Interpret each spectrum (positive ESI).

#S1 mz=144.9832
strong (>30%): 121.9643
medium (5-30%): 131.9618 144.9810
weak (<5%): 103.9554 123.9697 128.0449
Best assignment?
Tentative composition C5H2N2NaS+. This spectrum alone may not be enough to confirm it. Much of the strong signal is not assigned to this ion. Retention 10.5 min.

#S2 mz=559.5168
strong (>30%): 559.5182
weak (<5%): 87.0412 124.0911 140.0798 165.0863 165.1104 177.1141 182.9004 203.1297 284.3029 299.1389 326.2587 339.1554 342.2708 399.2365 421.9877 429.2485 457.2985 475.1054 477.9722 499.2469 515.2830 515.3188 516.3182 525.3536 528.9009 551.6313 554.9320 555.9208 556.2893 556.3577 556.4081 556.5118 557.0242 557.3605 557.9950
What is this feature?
Tentative composition C34H68N2NaO2+. Another ion of the same compound would help confirm this. Retention 10.4 min.

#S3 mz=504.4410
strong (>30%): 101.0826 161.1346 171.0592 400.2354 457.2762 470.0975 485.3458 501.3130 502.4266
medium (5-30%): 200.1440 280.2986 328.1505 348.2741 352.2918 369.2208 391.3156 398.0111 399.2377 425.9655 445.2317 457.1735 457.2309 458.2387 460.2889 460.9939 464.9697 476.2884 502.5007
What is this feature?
Main product ions: 280.2986 C19H38N+, 200.1440 C14H18N+. Tentative composition C32H58NO3+. Retention 10.4 min.

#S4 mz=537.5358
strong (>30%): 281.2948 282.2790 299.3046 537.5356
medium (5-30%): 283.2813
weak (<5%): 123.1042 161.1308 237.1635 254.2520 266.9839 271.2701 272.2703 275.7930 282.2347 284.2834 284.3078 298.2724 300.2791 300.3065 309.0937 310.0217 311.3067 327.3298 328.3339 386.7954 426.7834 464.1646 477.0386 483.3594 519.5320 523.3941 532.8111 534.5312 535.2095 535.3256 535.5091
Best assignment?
Fragments: 299.3046 C18H39N2O+, 282.2790 C18H36NO+. Tentatively N-[2-(hexadecanoylamino)ethyl]hexadecanamide, CCCCCCCCCCCCCCCC(=O)NCCNC(=O)CCCCCCCCCCCCCCC or a related isomer (C34H68N2O2, [M+H]+). Retention 10.5 min.
Structure candidates for C34H68N2O2 [M+H]+, most likely first: 66% N-[2-(hexadecanoylamino)ethyl]hexadecanamide, CCCCCCCCCCCCCCCC(=O)NCCNC(=O)CCCCCCCCCCCCCCC | 34% something else

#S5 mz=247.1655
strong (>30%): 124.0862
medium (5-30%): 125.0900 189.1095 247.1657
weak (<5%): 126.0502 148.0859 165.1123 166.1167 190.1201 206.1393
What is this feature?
Tentative composition C12H19N6+. This scan alone may not settle the call. Retention 10.4 min.

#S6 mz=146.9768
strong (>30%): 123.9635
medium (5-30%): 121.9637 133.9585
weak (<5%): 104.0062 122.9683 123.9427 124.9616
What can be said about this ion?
Reads as inorganic or metal-containing ion. Retention 10.5 min.

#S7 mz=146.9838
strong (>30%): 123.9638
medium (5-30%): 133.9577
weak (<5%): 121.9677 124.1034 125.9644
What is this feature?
Reads as inorganic or metal-containing ion. Retention 10.4 min.

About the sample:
MS platform: maXis
Study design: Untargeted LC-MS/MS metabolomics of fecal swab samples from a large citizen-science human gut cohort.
This injection: run type: blank
Project: AmericanGut3K dataset
